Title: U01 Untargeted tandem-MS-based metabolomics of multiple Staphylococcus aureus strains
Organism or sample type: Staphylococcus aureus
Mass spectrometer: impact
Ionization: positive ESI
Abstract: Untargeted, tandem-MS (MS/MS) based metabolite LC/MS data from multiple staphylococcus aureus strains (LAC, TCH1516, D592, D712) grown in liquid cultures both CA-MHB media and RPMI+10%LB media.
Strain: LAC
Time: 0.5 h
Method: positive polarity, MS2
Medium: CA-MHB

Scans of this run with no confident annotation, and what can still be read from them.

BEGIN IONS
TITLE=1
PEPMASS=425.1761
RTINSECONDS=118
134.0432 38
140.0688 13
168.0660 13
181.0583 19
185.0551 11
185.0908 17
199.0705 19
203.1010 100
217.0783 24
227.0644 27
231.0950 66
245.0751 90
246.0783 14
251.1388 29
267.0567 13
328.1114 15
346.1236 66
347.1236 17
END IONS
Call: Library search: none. Formula: undetermined.

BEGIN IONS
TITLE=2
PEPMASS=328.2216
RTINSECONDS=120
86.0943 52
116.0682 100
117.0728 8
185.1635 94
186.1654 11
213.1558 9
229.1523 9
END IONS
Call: The ion is C16H30N3O4+. This scan alone may not settle the call. Some main peaks are unassigned, so the spectrum may be mixed.

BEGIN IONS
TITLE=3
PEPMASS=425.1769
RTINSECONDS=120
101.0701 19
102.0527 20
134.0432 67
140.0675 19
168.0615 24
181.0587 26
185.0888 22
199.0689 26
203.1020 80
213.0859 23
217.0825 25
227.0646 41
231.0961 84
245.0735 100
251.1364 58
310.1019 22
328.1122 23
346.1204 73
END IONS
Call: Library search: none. Formula: undetermined. Neutral losses: C12H20O10 to 101.0701. Fragments with one fitting formula: 101.0701 C4H9N2O+.

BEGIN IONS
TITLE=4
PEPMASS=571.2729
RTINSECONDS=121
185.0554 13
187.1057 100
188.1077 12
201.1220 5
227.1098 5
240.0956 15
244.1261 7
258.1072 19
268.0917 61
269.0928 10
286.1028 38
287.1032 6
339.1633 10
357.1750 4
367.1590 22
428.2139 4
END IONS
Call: Ion C24H39N6O10+, likely [M+H]+ of C24H38N6O10; structure open. Estimated probability 0.80.
Annotated peaks: 286.1028 C11H16N3O6+ | 268.0917 C11H14N3O5+ | 258.1072 C10H16N3O5+ | 240.0956 C10H14N3O4+ | 201.1220 C9H17N2O3+

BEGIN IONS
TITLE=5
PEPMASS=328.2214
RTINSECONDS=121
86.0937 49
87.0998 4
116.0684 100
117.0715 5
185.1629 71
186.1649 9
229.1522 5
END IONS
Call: Best ion formula, uncertain: C16H30N3O4+. This scan alone may not settle the call. Some main peaks are unassigned, so the spectrum may be mixed.

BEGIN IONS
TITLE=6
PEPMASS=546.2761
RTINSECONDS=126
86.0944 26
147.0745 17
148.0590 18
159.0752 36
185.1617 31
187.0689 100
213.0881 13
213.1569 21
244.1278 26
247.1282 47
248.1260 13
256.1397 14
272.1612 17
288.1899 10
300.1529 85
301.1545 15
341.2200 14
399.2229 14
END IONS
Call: Ion C23H40N5O10+, likely [M+H]+ of C23H39N5O10; structure open. This scan alone may not settle the call. Estimated probability 0.93.
Annotated peaks: 341.2200 C21H29N2O2+ | 300.1529 C13H22N3O5+ | 288.1899 C13H26N3O4+ | 248.1260 C14H18NO3+ | 247.1282 C10H19N2O5+ | 244.1278 C10H18N3O4+ | 159.0752 C6H11N2O3+ | 148.0590 C5H10NO4+

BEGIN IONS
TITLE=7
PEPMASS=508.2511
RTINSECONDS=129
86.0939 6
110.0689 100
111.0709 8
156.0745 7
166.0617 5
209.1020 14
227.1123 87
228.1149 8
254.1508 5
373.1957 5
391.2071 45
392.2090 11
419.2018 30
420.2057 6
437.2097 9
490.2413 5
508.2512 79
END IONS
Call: Ion C22H34N7O7+, likely [M+H]+ of C22H33N7O7; structure open. Likely class: Polypeptides. Estimated probability 0.91.
Possible structures for C22H33N7O7 [M+H]+ (probability): CCC(C)C(NC(=O)CNC(=O)C1CCC(=O)N1)C(=O)NC(Cc1cnc[nH]1)C(=O)NC(C)C(=O)O (in silico) 0.21 | something else 0.79
Annotated peaks: 508.2512 precursor | 490.2413 C22H32N7O6+ | 437.2097 C19H29N6O6+ | 419.2018 C19H27N6O5+ | 391.2071 C18H27N6O4+

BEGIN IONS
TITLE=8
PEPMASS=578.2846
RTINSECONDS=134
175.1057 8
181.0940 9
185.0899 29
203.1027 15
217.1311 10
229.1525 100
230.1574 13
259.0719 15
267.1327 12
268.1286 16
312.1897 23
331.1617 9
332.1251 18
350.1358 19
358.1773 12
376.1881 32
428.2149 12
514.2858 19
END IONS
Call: Ion C24H44N5O9S+, likely [M+H]+ of C24H43N5O9S; structure open. Estimated probability 0.87.
Annotated peaks: 376.1881 C16H30N3O5S+ | 350.1358 C13H24N3O6S+ | 332.1251 C13H22N3O5S+ | 312.1897 C15H26N3O4+ | 268.1286 C12H18N3O4+ | 267.1327 C13H19N2O4+ | 229.1525 C11H21N2O3+ | 203.1027 C8H15N2O4+

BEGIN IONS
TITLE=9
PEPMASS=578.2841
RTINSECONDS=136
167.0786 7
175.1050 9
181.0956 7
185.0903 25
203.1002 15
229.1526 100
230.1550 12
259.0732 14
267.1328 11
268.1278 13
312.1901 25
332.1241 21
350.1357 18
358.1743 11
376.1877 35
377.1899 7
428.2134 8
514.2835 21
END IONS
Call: Ion C24H44N5O9S+, likely [M+H]+ of C24H43N5O9S; structure open. Estimated probability 0.87.
Annotated peaks: 376.1877 C16H30N3O5S+ | 358.1743 C11H28N5O6S+ | 350.1357 C13H24N3O6S+ | 312.1901 C15H26N3O4+ | 268.1278 C12H18N3O4+ | 267.1328 C13H19N2O4+ | 229.1526 C11H21N2O3+ | 185.0903 C8H13N2O3+ | 181.0956 C9H13N2O2+

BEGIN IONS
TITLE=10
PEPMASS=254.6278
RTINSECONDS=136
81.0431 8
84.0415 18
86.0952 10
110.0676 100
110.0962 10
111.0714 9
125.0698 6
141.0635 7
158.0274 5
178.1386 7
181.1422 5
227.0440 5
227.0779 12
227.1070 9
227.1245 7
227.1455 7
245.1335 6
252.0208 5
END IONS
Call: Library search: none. Formula: undetermined.

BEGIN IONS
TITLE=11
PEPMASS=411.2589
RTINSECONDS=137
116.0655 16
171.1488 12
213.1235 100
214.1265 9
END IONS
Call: Likely CC(C)C(N)C(=O)NC(C(=O)N1CCCC1C(=O)N1CCCC1C(=O)O)C(C)C or a close isomer (C20H34N4O5, [M+H]+). Estimated probability 0.75.
Possible structures for C20H34N4O5 [M+H]+ (probability): CC(C)C(N)C(=O)NC(C(=O)N1CCCC1C(=O)N1CCCC1C(=O)O)C(C)C 0.75 | something else 0.25
Annotated peaks: 213.1235 C10H17N2O3+ | 171.1488 C9H19N2O+

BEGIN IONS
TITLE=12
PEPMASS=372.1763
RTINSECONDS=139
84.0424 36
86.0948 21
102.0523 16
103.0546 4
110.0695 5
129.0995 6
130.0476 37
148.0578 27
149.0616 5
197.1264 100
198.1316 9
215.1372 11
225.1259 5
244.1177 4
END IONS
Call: Best ion formula, uncertain: C16H26N3O7+. This scan alone may not settle the call. Estimated probability 0.69.
Annotated peaks: 244.1177 C11H18NO5+ | 215.1372 C10H19N2O3+ | 197.1264 C10H17N2O2+ | 110.0695 C5H8N3+ | 86.0948 C5H12N+

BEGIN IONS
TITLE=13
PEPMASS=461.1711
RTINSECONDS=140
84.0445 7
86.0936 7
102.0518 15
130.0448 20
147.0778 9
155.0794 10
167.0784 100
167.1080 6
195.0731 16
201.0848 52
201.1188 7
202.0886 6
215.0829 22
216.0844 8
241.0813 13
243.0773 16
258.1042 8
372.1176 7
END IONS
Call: Best ion formula, uncertain: C18H29N4O8S+. Estimated probability 0.85.
Annotated peaks: 372.1176 C15H22N3O6S+ | 241.0813 C10H13N2O5+ | 201.0848 C8H13N2O4+ | 155.0794 C7H11N2O2+ | 84.0445 C4H6NO+

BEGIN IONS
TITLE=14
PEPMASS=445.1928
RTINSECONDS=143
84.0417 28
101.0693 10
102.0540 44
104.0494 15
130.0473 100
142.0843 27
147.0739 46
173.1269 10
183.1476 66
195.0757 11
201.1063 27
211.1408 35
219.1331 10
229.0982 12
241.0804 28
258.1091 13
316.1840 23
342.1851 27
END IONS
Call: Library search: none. Formula: undetermined. Fragments with one fitting formula: 104.0494 C7H6N+, 102.0540 C4H8NO2+, 101.0693 C4H9N2O+.

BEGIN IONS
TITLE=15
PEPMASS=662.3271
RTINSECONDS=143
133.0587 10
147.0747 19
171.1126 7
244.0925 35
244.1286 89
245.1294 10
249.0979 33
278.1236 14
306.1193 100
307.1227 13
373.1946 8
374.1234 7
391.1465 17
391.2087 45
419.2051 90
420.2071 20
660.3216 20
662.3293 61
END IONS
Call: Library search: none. Tentative formulas, best first: C33H48N3O11+ 0.14. Fragments with one fitting formula: 147.0747 C5H11N2O3+.

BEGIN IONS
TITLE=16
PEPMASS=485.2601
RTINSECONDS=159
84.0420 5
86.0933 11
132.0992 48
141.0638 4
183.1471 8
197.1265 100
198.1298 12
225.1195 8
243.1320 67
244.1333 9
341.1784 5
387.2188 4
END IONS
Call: Best ion formula, uncertain: C22H37N4O8+. Estimated probability 0.90.
Annotated peaks: 387.2188 C17H31N4O6+ | 341.1784 C15H25N4O5+ | 243.1320 C11H19N2O4+ | 197.1265 C10H17N2O2+ | 183.1471 C10H19N2O+ | 141.0638 C6H9N2O2+

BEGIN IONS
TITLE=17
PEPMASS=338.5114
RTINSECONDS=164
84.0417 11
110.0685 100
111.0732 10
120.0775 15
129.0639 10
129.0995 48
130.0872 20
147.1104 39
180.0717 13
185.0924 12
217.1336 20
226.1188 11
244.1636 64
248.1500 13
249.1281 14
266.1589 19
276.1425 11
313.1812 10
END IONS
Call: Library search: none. Formula: undetermined.

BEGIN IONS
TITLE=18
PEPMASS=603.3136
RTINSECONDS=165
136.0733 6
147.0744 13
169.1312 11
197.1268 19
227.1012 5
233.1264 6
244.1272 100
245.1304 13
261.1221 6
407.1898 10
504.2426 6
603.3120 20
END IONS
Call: Likely CC(C)C(N)C(=O)N1CCCC1C(=O)NC(Cc1ccc(O)cc1)C(=O)N1CCCC1C(=O)NC(CCC(N)=O)C(=O)O or a close isomer (C29H42N6O8, [M+H]+). Estimated probability 0.80.
Possible structures for C29H42N6O8 [M+H]+ (probability): CC(C)C(N)C(=O)N1CCCC1C(=O)NC(Cc1ccc(O)cc1)C(=O)N1CCCC1C(=O)NC(CCC(N)=O)C(=O)O 0.80 | something else 0.20
Annotated peaks: 603.3120 precursor | 504.2426 C24H34N5O7+ | 261.1221 C14H17N2O3+ | 244.1272 C10H18N3O4+ | 233.1264 C13H17N2O2+ | 197.1268 C10H17N2O2+

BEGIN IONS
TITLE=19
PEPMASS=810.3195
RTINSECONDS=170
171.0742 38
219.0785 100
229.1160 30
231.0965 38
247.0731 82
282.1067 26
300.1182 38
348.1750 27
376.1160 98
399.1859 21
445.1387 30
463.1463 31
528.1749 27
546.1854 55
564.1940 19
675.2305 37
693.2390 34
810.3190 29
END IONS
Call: Best ion formula, uncertain: C31H52N7O16S+. Estimated probability 0.66.
Possible structures for C31H51N7O16S [M+H]+ (probability): CSCCC(NC(=O)C(N)CC(=O)O)C(=O)NC(CCC(=O)O)C(=O)NC(CO)C(=O)NC(C(=O)NC(CCC(=O)O)C(=O)NC(C(=O)O)C(C)C)C(C)O (in silico) 0.12 | something else 0.88

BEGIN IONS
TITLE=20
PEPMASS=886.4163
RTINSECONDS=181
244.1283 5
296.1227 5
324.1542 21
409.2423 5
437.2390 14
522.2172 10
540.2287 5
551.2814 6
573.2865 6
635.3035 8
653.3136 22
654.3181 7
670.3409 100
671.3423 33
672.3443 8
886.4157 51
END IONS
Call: Ion C37H60N9O16+, likely [M+H]+ of C37H59N9O16; structure open. Estimated probability 0.80.

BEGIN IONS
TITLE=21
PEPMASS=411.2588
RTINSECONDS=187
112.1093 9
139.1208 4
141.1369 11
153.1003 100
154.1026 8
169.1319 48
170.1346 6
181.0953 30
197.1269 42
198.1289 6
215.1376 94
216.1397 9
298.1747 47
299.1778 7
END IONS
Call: Ion C20H35N4O5+, likely [M+H]+ of C20H34N4O5; structure open. Estimated probability 0.87.
Annotated peaks: 298.1747 C14H24N3O4+ | 215.1376 C10H19N2O3+ | 197.1269 C10H17N2O2+ | 181.0953 C9H13N2O2+ | 169.1319 C9H17N2O+ | 153.1003 C8H13N2O+ | 141.1369 C8H17N2+

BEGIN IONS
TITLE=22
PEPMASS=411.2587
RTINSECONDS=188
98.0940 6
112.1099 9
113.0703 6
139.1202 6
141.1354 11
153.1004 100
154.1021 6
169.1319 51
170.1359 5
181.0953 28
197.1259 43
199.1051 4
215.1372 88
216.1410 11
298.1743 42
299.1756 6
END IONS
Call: Ion C20H35N4O5+, likely [M+H]+ of C20H34N4O5; structure open. Estimated probability 0.87.
Annotated peaks: 298.1743 C14H24N3O4+ | 215.1372 C10H19N2O3+ | 199.1051 C9H15N2O3+ | 197.1259 C10H17N2O2+ | 181.0953 C9H13N2O2+ | 169.1319 C9H17N2O+ | 153.1004 C8H13N2O+ | 113.0703 C5H9N2O+

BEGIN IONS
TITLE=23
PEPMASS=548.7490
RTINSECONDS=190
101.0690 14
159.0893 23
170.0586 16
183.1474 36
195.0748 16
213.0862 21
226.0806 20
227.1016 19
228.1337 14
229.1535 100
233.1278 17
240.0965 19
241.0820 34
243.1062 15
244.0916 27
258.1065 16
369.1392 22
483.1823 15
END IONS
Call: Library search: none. Formula: undetermined. Fragments with one fitting formula: 101.0690 C4H9N2O+.

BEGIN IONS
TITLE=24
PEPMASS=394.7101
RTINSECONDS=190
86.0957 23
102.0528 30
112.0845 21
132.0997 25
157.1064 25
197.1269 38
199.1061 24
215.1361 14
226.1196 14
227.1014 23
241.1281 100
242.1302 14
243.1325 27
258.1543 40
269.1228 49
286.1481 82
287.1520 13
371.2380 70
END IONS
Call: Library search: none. Formula: undetermined. Fragments with one fitting formula: 86.0957 C5H12N+. Commonly read as 86.0957 (leucine or isoleucine immonium), though other structures fit.

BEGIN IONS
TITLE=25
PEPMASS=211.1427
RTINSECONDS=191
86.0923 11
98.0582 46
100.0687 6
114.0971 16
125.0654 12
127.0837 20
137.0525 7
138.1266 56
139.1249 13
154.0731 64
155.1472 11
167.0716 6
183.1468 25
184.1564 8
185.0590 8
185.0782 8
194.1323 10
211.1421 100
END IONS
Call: Best ion formula, uncertain: C11H19N2O2+. May be an in-source fragment. Estimated probability 0.87.
Annotated peaks: 211.1421 precursor | 183.1468 C10H19N2O+ | 138.1266 C9H16N+ | 98.0582 C5H8NO+
